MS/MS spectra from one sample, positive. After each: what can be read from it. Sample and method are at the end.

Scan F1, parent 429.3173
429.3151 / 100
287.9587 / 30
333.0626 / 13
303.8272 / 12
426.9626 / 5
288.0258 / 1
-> Best ion formula, uncertain: C22H46NaO6+. A better scan would help confirm this. It comes off at 407 s.

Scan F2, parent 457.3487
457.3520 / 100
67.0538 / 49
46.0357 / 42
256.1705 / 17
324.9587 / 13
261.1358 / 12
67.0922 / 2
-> Best ion formula, uncertain: C24H50NaO6+. A better scan would help confirm this. It comes off at 408 s.

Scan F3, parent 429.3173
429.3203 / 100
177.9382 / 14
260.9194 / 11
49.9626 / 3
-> Best ion formula, uncertain: C22H46NaO6+. A better scan would help confirm this. It comes off at 409 s.

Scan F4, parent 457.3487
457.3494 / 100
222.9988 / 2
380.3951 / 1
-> Best ion formula, uncertain: C24H50NaO6+. A better scan would help confirm this. It comes off at 410 s.

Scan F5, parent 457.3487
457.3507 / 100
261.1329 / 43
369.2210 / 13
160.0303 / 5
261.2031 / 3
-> Best ion formula, uncertain: C24H50NaO6+. A better scan would help confirm this. It comes off at 410 s.

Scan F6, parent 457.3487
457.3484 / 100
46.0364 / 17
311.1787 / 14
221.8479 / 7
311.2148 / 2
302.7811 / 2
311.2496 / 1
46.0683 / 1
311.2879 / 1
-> Best ion formula, uncertain: C24H50NaO6+. A better scan would help confirm this. It comes off at 419 s.

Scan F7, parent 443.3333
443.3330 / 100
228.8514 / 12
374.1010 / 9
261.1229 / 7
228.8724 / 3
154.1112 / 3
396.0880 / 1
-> Best ion formula, uncertain: C23H48NaO6+. A better scan would help confirm this. It comes off at 420 s.

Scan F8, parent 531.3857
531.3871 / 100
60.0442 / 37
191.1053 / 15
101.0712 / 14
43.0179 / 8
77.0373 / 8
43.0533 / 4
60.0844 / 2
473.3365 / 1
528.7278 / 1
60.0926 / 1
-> Best ion formula, uncertain: C27H56NaO8+. This ion alone may not settle the call. It comes off at 421 s.

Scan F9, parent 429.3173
429.3191 / 100 <precursor>
45.0323 / 29 <C2H5O+>
125.1417 / 2
139.0333 / 1
-> Best ion formula, uncertain: C22H46NaO6+. A better scan would help confirm this. Confidence 0.72. It comes off at 422 s.

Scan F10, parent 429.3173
95.0847 / 100 <C7H11+>
165.0896 / 69 <C10H13O2+>
429.3200 / 29 <precursor>
121.0635 / 17 <C8H9O+>
118.8367 / 16
205.1239 / 13
149.0898 / 5
95.1337 / 3
-> Best ion formula, uncertain: C22H46NaO6+. A better scan would help confirm this. Confidence 0.70. It comes off at 428 s.

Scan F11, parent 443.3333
443.3345 / 100 <precursor>
261.1313 / 18 <C10H22NaO6+>
134.1548 / 6
383.0316 / 4
241.1615 / 3
261.2190 / 1
-> Best ion formula, uncertain: C23H48NaO6+. A better scan would help confirm this. Confidence 0.77. It comes off at 428 s.
Chance of each structure for C23H48O6 [M+Na]+: 2-[2-[2-[2-(2-tridecoxyethoxy)ethoxy]ethoxy]ethoxy]ethanol, CCCCCCCCCCCCCOCCOCCOCCOCCOCCO, p=0.23 | CC(C)CCCCCCCCCCOCCOCCOCCOCCOCCO, p=0.03 | something else, p=0.74

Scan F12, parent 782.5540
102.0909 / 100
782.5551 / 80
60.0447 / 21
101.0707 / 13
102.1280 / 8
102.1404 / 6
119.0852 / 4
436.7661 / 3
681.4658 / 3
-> By mass alone: 102.1280 C6H16N+, 101.0707 C4H9N2O+, 60.0447 C2H6NO+. No confident formula. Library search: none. It comes off at 428 s.

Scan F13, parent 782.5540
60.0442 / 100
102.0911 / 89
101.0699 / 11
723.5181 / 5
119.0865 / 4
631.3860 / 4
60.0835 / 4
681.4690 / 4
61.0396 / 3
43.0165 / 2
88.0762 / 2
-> By mass alone: 101.0699 C4H9N2O+, 60.0442 C2H6NO+. No confident formula. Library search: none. It comes off at 429 s.

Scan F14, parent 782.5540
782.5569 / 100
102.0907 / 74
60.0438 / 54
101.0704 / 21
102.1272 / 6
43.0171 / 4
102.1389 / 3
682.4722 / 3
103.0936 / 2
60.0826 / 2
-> By mass alone: 102.1272 C6H16N+, 101.0704 C4H9N2O+, 60.0438 C2H6NO+. No confident formula. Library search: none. It comes off at 429 s.

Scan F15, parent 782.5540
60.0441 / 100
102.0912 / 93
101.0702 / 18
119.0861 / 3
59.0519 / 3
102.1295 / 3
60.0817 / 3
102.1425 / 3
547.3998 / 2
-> By mass alone: 101.0702 C4H9N2O+, 60.0441 C2H6NO+. No confident formula. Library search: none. It comes off at 429 s.

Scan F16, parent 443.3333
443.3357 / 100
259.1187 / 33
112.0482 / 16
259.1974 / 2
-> Best ion formula, uncertain: C23H48NaO6+. A better scan would help confirm this. It comes off at 430 s.

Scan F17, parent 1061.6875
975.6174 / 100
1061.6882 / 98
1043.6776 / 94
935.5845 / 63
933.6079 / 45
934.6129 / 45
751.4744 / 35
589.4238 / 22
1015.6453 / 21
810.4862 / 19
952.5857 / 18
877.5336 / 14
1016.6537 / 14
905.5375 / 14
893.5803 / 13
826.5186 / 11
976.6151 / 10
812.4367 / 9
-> Precursor loses H2O to 1043.6776, C2H6O to 1015.6453. No confident formula. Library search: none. It comes off at 431 s.

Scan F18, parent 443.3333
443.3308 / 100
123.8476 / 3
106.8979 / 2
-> Best ion formula, uncertain: C23H48NaO6+. A better scan would help confirm this. It comes off at 434 s.

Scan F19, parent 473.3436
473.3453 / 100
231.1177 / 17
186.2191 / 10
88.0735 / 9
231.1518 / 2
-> Best ion formula, uncertain: C24H50NaO7+. A better scan would help confirm this. It comes off at 437 s.

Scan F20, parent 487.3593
487.3601 / 100 <precursor>
121.0651 / 63 <C8H9O+>
60.0441 / 20
71.0858 / 16 <C5H11+>
102.1259 / 11
435.2373 / 6
379.9791 / 3
121.1233 / 3
-> Best ion formula, uncertain: C25H52NaO7+. A better scan would help confirm this. Confidence 0.69. It comes off at 438 s.
Chance of each structure for C25H52O7 [M+Na]+: CCCCCCCCCCCCCOCCOCCOCCOCCOCCOCCO, p=0.27 | CC(C)CCCCCCCCCCOCCOCCOCCOCCOCCOCCO, p=0.03 | something else, p=0.70

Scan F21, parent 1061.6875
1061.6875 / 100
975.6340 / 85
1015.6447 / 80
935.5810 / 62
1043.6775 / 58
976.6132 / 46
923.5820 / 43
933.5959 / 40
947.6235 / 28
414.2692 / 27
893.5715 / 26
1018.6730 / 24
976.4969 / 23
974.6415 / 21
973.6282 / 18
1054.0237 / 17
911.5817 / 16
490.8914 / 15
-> Precursor loses H2O to 1043.6775, C2H6O to 1015.6447. No confident formula. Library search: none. It comes off at 438 s.

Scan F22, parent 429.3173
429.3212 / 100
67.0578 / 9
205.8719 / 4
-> Best ion formula, uncertain: C22H46NaO6+. A better scan would help confirm this. It comes off at 445 s.

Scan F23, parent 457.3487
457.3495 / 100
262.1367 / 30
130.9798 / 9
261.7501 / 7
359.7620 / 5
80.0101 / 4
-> Best ion formula, uncertain: C24H50NaO6+. A better scan would help confirm this. It comes off at 450 s.

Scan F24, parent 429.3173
429.3165 / 100 <precursor>
43.0545 / 42 <C3H7+>
301.3399 / 13
343.2104 / 6 <C16H32NaO6+>
-> Best ion formula, uncertain: C22H46NaO6+. A better scan would help confirm this. Confidence 0.67. It comes off at 450 s.

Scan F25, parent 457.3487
457.3509 / 100 <precursor>
121.0651 / 29 <C8H9O+>
121.1002 / 3 <C9H13+>
345.2360 / 2
-> Ion C24H50NaO6+, likely [M+Na]+ of C24H50O6; structure open. Likely class: Organooxygen compounds. A better scan would help confirm this. Confidence 0.88. It comes off at 454 s.
Chance of each structure for C24H50O6 [M+Na]+: CCCCCCCCCCCCCCOCCOCCOCCOCCOCCO, p=0.28 | something else, p=0.72

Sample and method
Sample origin: Thapsia garganica
Preparation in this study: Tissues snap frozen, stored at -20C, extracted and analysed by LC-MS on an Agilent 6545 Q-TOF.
Data set: Thapsia Chemical Defense
